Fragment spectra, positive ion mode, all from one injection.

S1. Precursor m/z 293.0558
  120.0771:207
  132.0790:129
  133.0194:190
  159.0332:173
  177.0445:281
  192.1001:108
  195.0560:180 [C12H7N2O+ (loss of C4H2O3)]
  203.0590:112
  221.0728:217
  221.9570:112
  238.0586:112
  247.0490:454
  248.0440:122
  265.0593:1000 [C15H9N2O3+ (loss of CO)]
  266.0608:156
  268.0079:112
  291.0806:132
  291.1340:136
Annotation?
Best ion formula, uncertain: C16H9N2O4+. Retention 1.0 min.

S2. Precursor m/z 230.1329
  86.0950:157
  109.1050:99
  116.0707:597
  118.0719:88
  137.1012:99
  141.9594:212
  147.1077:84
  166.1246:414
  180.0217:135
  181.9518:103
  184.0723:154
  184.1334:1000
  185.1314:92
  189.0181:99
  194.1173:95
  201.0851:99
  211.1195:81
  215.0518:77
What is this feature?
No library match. No confident formula. Retention 1.6 min.

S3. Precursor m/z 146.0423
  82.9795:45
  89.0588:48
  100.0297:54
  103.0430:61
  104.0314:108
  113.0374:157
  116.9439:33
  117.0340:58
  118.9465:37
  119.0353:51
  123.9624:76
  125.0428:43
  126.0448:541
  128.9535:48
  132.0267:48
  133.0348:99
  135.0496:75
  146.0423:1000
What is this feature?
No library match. No confident formula. Neutral losses: C2H2O to 104.0314. Retention 1.8 min.

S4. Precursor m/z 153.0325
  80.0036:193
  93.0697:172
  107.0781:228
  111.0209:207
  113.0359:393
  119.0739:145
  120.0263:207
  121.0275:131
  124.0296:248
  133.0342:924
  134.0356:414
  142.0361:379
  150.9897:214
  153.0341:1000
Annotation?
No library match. No confident formula. Neutral losses: C2H2O to 111.0209. Retention 1.9 min.

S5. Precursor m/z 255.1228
  113.0593:95 [C6H9O2+ (loss of C7H10O3)]
  119.0754:78
  135.0412:120
  152.0014:88
  161.0619:128
  169.0552:105
  173.1019:201
  177.0895:73 [C11H13O2+ (loss of C2H6O3)]
  181.0872:113
  182.1220:73
  191.1105:266
  194.0645:68
  194.0901:70
  196.1135:70
  219.0403:105
  219.1021:544 [C13H15O3+ (loss of 2 H2O)]
  237.1131:1000 [C13H17O4+ (loss of H2O)]
  239.1464:80
Best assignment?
C13H19O5+; most likely C13H18O5 as [M+H]+. No structure assigned. Retention 2.1 min.

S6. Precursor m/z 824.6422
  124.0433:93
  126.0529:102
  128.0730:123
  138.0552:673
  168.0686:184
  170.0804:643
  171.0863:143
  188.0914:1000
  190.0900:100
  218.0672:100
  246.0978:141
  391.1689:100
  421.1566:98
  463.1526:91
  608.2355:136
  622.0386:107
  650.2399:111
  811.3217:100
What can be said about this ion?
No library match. No confident formula. By mass alone: 138.0552 C7H8NO2+. Retention 2.2 min.

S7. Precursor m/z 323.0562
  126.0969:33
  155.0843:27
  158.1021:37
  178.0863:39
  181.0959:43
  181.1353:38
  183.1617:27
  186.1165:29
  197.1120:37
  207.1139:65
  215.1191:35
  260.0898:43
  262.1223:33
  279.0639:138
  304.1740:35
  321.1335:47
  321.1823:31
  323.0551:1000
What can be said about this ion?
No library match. No confident formula. Retention 2.3 min.

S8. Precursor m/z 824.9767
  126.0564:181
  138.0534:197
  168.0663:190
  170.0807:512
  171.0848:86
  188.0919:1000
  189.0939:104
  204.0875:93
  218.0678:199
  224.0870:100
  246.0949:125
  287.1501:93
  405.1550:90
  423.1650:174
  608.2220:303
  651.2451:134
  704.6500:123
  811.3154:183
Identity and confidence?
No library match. No confident formula. Retention 2.3 min.

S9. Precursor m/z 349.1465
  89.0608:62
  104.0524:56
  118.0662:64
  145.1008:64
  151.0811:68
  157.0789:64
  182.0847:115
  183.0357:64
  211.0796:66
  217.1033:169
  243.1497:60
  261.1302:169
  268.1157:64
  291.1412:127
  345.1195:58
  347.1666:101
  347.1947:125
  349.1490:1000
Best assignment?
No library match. No confident formula. Neutral losses: C5H8O4 to 217.1033. By mass alone: 145.1008 C11H13+. Retention 2.3 min.

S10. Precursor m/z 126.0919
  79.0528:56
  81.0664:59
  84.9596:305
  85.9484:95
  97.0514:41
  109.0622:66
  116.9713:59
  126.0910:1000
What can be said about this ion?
Best ion formula, uncertain: C7H12NO+. A better scan would help confirm this. Retention 2.4 min.

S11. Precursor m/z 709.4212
  87.0458:110
  89.0598:443 [C4H9O2+]
  101.0600:47 [C5H9O2+]
  133.0858:696
  177.1124:447 [C8H17O4+]
  178.1170:45
  201.1346:55
  221.1380:106 [C10H21O5+]
  233.1417:79
  239.1466:58
  265.1615:108
  277.1644:52 [C13H25O6+]
  278.1684:47
  283.1752:45 [C12H27O7+]
  321.1866:59
  427.2550:65 [C19H39O10+]
  471.2727:51
  709.4244:1000 [C31H65O17+ precursor]
What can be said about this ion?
C31H65O17+; most likely C31H64O17 as [M+H]+. No structure assigned. Retention 3.0 min.

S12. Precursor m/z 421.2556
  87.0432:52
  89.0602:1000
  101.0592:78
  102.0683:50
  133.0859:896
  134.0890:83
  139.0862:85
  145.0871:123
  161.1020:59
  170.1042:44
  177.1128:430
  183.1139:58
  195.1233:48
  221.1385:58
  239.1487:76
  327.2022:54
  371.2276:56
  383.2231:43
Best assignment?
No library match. No confident formula. By mass alone: 89.0602 C4H9O2+, 87.0432 C4H7O2+. Retention 3.2 min.

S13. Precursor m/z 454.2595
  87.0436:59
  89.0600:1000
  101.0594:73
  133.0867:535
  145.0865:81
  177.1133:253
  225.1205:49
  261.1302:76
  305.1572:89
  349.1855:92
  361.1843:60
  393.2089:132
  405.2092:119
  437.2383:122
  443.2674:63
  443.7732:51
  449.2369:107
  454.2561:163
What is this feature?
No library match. No confident formula. By mass alone: 145.0865 C7H13O3+, 89.0600 C4H9O2+, 87.0436 C4H7O2+. Retention 3.2 min.

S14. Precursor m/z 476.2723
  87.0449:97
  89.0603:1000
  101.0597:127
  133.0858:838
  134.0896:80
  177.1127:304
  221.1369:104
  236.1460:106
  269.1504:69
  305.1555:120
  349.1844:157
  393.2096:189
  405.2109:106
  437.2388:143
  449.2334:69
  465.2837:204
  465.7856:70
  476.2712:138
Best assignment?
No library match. No confident formula. By mass alone: 89.0603 C4H9O2+, 87.0449 C4H7O2+. Retention 3.3 min.

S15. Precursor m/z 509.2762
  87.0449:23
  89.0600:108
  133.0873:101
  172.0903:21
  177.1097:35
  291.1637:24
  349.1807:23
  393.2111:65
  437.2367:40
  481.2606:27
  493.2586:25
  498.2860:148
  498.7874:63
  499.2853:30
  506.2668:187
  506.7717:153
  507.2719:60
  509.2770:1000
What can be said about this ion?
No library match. No confident formula. By mass alone: 89.0600 C4H9O2+, 87.0449 C4H7O2+. Retention 3.3 min.

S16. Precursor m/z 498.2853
  87.0442:164 [C4H7O2+]
  89.0598:942 [C4H9O2+]
  101.0596:178 [C5H9O2+]
  131.0698:68 [C6H11O3+]
  133.0867:1000
  145.0842:82
  177.1118:426 [C8H17O4+]
  221.1393:84 [C10H21O5+]
  305.1584:108
  317.1598:72
  349.1830:139
  393.2060:106 [C21H32NO4P+•]
  437.2353:202
  449.2410:70
  481.2620:175
  487.2921:168
  493.2624:94
  498.2820:170 [C22H45NO9P+ precursor]
What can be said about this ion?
Best ion formula, uncertain: C22H45NO9P+. This spectrum alone may not be enough to confirm it. Retention 3.3 min.

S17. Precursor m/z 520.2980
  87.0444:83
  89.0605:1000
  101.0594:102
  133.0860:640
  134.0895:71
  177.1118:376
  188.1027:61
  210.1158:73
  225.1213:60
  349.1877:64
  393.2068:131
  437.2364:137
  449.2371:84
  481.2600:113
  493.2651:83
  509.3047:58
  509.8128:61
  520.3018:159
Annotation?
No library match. No confident formula. By mass alone: 89.0605 C4H9O2+, 87.0444 C4H7O2+. Retention 3.3 min.

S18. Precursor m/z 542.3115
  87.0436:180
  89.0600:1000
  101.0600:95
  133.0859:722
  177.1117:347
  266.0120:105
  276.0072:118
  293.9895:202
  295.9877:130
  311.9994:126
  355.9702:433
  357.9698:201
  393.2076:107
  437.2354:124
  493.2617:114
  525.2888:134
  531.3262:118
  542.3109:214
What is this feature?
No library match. No confident formula. By mass alone: 101.0600 C5H9O2+, 89.0600 C4H9O2+, 87.0436 C4H7O2+. Retention 3.4 min.

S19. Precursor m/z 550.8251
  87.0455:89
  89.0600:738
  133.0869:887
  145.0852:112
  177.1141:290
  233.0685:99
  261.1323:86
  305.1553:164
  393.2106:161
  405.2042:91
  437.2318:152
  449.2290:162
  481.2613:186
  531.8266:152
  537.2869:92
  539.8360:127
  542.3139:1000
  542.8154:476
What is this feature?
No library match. No confident formula. By mass alone: 89.0600 C4H9O2+. Retention 3.4 min.

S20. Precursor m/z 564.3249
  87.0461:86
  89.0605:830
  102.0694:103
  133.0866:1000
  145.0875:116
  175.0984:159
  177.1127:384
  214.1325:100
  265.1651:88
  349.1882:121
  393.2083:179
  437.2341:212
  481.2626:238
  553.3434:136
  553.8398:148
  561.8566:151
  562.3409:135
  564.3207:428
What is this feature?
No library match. No confident formula. By mass alone: 89.0605 C4H9O2+. Retention 3.4 min.

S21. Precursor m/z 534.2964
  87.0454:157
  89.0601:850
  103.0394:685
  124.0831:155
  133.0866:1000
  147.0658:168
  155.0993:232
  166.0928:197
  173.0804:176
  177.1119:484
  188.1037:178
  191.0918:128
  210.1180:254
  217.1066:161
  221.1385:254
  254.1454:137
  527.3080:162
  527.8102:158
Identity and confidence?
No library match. No confident formula. By mass alone: 103.0394 C4H7O3+, 89.0601 C4H9O2+. Retention 3.5 min.

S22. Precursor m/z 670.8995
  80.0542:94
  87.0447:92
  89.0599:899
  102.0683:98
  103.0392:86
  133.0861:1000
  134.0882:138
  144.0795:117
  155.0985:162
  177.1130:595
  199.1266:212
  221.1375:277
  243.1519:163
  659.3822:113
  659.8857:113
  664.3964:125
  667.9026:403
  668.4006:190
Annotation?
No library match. No confident formula. By mass alone: 103.0392 C4H7O3+, 89.0599 C4H9O2+, 87.0447 C4H7O2+. Retention 3.7 min.

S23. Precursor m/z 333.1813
  211.0914:72
  212.0955:98
  213.1008:74 [C13H13N2O+ (loss of C5H12O3)]
  227.1153:132 [C11H17NO4+•]
  228.1243:89 [C14H16N2O+•]
  241.1342:108 [C15H17N2O+ (loss of C3H8O3)]
  243.1471:272 [C15H19N2O+ (loss of C3H6O3)]
  245.1281:276 [C14H17N2O2+ (loss of C4H8O2)]
  257.1294:78 [C15H17N2O2+ (loss of C3H8O2)]
  257.1662:597
  258.1665:140
  260.1514:191 [C15H20N2O2+•]
  261.1556:62
  286.1312:62 [C16H18N2O3+•]
  287.1342:67
  301.1533:408 [C17H21N2O3+ (loss of CH4O)]
  302.1607:276 [C17H22N2O3+•]
  333.1818:1000 [C18H25N2O4+ precursor]
What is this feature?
C18H25N2O4+; most likely C18H24N2O4 as [M+H]+. No structure assigned. Retention 3.8 min.

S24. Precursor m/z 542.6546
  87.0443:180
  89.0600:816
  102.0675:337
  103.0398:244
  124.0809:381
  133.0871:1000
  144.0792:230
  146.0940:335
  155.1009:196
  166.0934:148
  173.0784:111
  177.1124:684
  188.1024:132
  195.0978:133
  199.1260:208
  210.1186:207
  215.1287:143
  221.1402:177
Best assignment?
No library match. No confident formula. By mass alone: 103.0398 C4H7O3+, 89.0600 C4H9O2+, 87.0443 C4H7O2+. Retention 3.9 min.

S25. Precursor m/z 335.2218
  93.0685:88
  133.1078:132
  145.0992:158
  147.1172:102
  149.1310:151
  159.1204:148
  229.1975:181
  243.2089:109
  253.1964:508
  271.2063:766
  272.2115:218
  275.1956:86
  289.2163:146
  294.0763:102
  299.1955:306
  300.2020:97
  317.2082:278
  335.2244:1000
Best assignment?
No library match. No confident formula. Neutral losses: CH2O2 to 289.2163, CH2O2 + H2O to 271.2063. By mass alone: 147.1172 C11H15+. Retention 3.9 min.

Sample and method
Source: Homo sapiens
Mass spectrometer: maXis
Preparation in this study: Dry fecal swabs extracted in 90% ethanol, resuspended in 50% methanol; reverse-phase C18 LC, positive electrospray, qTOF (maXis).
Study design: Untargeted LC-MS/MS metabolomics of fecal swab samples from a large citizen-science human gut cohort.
Material: feces
Clinical group: unhealthy (not otherwise specified)
Extract: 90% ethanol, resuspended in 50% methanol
Data set: AmericanGut3K dataset
Repository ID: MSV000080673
